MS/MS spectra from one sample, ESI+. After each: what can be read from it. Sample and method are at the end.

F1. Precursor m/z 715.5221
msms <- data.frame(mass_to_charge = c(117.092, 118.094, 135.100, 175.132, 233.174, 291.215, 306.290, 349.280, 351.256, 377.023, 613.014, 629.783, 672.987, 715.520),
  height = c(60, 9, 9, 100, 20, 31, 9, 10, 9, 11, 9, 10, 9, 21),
  ann = c("C6H13O2+", NA, NA, "C9H19O3+", "C12H25O4+", "C15H31O5+", NA, NA, "C21H35O4+", NA, NA, NA, NA, "C36H75O13+ (precursor)"))
[M+H]+ of C36H74O13, probably PPG (12), CC(O)COC(C)COC(C)COC(C)COC(C)COC(C)COC(C)COC(C)COC(C)COC(C)COC(C)COC(C)CO. Estimated probability 0.85. Elutes at 5.4 min.
Possible structures for C36H74O13 [M+H]+ (probability): 0.85 PPG (12), CC(O)COC(C)COC(C)COC(C)COC(C)COC(C)COC(C)COC(C)COC(C)COC(C)COC(C)COC(C)CO; 0.15 other

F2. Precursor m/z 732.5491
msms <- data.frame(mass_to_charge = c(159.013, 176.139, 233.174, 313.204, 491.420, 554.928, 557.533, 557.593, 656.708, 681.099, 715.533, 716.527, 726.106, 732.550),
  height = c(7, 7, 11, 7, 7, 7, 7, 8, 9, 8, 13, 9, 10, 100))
Best ion formula, uncertain: C36H78NO13+. This scan alone may not settle the call. Elutes at 5.4 min.

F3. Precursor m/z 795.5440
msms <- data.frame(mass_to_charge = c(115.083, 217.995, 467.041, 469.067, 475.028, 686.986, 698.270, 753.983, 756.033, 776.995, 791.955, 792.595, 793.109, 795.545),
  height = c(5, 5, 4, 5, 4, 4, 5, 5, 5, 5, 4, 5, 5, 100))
Best ion formula, uncertain: C39H80NaO14+. Another ion of the same compound would help confirm this. Elutes at 5.7 min.

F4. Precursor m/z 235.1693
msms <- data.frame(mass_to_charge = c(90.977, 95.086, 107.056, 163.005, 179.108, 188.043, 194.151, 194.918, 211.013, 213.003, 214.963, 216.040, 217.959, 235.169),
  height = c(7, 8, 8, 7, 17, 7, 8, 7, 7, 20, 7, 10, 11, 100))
Best ion formula, uncertain: C15H23O2+. This scan alone may not settle the call. Elutes at 5.7 min.

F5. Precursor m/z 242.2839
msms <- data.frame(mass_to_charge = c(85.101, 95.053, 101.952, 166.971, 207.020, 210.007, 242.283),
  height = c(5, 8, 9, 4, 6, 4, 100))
Best ion formula, uncertain: C16H36N+. Elutes at 5.9 min.

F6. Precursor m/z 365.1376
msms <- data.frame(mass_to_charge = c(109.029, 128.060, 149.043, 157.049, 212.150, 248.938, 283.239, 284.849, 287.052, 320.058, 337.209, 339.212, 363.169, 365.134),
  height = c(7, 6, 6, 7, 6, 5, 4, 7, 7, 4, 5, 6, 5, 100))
Ion formula C20H22NaO5+; adduct and structure open. Another ion of the same compound would help confirm this. Elutes at 5.9 min.

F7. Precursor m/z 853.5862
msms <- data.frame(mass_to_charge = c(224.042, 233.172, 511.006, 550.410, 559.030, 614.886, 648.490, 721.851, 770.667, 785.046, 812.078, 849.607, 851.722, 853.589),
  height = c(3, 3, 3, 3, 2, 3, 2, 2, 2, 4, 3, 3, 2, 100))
Ion formula C42H86NaO15+; adduct and structure open. Another ion of the same compound would help confirm this. Elutes at 5.9 min.

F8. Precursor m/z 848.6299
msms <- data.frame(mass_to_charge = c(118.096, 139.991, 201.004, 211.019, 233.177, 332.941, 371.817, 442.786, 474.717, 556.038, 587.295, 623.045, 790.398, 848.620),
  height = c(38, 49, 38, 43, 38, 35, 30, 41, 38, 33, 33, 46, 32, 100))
Best ion formula, uncertain: C42H90NO15+. Another ion of the same compound would help confirm this. Some main peaks are unassigned, so the spectrum may be mixed. Elutes at 5.9 min.

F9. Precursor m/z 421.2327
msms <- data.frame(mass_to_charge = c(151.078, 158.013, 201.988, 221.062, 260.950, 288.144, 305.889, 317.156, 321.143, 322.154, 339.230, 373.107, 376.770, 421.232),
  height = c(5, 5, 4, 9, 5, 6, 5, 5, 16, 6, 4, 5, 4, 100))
Best ion formula, uncertain: C18H39NaO7P+. This scan alone may not settle the call. Elutes at 6.0 min.

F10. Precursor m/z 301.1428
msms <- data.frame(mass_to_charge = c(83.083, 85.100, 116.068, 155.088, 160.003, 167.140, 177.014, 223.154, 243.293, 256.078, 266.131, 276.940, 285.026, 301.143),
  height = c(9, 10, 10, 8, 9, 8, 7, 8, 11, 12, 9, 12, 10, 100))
Best ion formula, uncertain: C16H22NaO4+. This scan alone may not settle the call. Elutes at 6.1 min.

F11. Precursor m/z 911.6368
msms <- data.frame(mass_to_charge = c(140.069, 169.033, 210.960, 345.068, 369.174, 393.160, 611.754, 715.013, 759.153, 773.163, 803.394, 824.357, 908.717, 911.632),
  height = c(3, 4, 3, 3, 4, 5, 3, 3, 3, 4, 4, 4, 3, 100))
Best ion formula, uncertain: C45H92NaO16+. Another ion of the same compound would help confirm this. Elutes at 6.2 min.

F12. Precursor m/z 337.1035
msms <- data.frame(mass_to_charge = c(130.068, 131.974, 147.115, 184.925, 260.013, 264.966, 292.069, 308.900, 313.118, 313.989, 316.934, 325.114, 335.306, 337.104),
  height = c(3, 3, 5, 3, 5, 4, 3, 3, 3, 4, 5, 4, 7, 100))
Best ion formula, uncertain: C18H18NaO5+. Another ion of the same compound would help confirm this. Elutes at 6.3 min.

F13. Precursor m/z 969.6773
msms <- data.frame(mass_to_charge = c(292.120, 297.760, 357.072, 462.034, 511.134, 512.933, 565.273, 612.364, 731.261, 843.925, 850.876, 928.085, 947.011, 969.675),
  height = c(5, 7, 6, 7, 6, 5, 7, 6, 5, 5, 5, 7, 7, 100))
Best ion formula, uncertain: C48H98NaO17+. Another ion of the same compound would help confirm this. Elutes at 6.4 min.

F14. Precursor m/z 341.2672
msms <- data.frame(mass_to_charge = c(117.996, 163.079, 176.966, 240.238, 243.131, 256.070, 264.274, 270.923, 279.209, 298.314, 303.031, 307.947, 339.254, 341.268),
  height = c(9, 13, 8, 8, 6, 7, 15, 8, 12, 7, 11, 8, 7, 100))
Best ion formula, uncertain: C20H37O4+. This scan alone may not settle the call. Elutes at 6.5 min.

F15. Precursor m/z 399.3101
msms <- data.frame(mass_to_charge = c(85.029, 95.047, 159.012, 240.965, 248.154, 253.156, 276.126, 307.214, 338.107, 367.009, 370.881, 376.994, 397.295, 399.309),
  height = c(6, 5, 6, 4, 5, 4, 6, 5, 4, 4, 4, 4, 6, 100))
Best ion formula, uncertain: C21H44NaO5+. Another ion of the same compound would help confirm this. Elutes at 6.5 min.

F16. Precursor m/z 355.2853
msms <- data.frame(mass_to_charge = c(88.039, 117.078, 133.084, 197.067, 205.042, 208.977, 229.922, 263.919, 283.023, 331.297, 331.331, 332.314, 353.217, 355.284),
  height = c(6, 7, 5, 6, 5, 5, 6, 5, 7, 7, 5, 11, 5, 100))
Best ion formula, uncertain: C21H39O4+. This scan alone may not settle the call. Elutes at 6.6 min.

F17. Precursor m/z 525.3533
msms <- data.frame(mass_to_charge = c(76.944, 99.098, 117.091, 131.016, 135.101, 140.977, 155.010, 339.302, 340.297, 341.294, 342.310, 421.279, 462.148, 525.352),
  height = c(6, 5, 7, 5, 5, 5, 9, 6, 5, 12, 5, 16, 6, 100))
No confident formula. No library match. Elutes at 6.6 min.

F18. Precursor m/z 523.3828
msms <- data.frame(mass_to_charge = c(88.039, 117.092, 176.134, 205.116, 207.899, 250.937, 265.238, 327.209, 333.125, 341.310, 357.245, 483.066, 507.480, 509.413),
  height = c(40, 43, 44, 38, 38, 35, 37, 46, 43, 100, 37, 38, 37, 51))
No confident formula. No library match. Elutes at 6.7 min.

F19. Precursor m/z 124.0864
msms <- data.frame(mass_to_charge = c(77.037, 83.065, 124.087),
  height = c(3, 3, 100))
Ion formula C6H10N3+; adduct and structure open. This scan alone may not settle the call. Elutes at 6.7 min.

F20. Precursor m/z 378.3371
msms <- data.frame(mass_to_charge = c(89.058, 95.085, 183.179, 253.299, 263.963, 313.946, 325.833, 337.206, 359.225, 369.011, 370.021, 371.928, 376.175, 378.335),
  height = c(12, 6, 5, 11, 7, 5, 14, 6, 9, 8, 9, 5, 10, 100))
Best ion formula, uncertain: C22H45NNaO2+. Another ion of the same compound would help confirm this. Elutes at 7.0 min.

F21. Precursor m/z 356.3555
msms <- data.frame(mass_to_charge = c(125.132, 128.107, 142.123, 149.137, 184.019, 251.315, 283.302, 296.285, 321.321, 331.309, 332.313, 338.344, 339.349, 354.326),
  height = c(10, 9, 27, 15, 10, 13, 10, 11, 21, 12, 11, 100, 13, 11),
  ann = c("C9H17+", "C7H14NO+", "C8H16NO+", NA, NA, NA, "C19H39O+ (loss of C3H7NO)", NA, NA, NA, NA, "C22H44NO+ (loss of H2O)", NA, NA))
Ion C22H46NO2+, likely [M+H]+ of C22H45NO2; structure open. This scan alone may not settle the call. Estimated probability 0.73. Elutes at 7.0 min.

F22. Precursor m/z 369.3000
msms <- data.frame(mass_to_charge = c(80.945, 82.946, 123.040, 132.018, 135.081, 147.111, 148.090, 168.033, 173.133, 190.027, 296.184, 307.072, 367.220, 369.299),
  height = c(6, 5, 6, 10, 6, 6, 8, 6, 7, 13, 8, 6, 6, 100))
Best ion formula, uncertain: C22H41O4+. This scan alone may not settle the call. Elutes at 7.2 min.

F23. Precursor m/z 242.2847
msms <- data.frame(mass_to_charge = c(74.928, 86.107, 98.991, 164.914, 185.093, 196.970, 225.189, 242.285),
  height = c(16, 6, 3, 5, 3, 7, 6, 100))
Best ion formula, uncertain: C16H36N+. Elutes at 7.3 min.

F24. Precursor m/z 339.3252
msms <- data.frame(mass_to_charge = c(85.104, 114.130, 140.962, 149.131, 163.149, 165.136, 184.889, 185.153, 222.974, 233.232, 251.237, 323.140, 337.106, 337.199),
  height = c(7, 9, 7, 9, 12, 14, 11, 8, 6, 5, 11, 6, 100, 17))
Best ion formula, uncertain: C22H43O2+. Some main peaks are unassigned, so the spectrum may be mixed. Elutes at 7.4 min.

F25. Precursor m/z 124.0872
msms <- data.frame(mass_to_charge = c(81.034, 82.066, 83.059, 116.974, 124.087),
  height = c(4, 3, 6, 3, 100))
Best ion formula, uncertain: C6H10N3+. This scan alone may not settle the call. Elutes at 7.5 min.

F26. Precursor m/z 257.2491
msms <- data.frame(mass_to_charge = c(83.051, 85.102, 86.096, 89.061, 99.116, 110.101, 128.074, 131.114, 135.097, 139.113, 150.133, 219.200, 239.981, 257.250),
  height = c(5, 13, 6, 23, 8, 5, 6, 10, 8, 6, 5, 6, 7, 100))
No confident formula. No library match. Elutes at 7.5 min.

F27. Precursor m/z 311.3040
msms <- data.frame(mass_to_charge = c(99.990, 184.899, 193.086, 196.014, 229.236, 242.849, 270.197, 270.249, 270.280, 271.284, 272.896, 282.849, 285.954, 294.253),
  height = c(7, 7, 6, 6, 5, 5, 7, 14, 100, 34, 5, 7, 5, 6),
  ann = c(NA, NA, NA, NA, NA, NA, NA, NA, "C17H36NO+ (loss of C2H3N)", NA, NA, NA, NA, NA))
Best ion formula, uncertain: C19H39N2O+. This scan alone may not settle the call. Estimated probability 0.66. Elutes at 7.5 min.

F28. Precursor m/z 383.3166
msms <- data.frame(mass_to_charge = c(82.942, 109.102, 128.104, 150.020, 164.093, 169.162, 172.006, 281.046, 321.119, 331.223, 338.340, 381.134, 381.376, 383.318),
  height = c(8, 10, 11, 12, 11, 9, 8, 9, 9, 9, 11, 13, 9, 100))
Best ion formula, uncertain: C23H43O4+. This scan alone may not settle the call. Elutes at 7.6 min.

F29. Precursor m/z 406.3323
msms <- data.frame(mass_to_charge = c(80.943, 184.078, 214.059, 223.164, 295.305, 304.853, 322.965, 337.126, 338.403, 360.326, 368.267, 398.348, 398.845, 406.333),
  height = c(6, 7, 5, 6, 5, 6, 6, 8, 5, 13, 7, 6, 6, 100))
Best ion formula, uncertain: C25H44NO3+. Elutes at 7.6 min.

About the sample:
Mass spectrometer: impact
Study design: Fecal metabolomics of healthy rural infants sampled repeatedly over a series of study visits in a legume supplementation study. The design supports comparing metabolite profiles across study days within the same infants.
This injection: method: C18 reverse phase, ESI positive, Maxis Impact HD; run type: standard
Title: Malawi Legume Study
Accession: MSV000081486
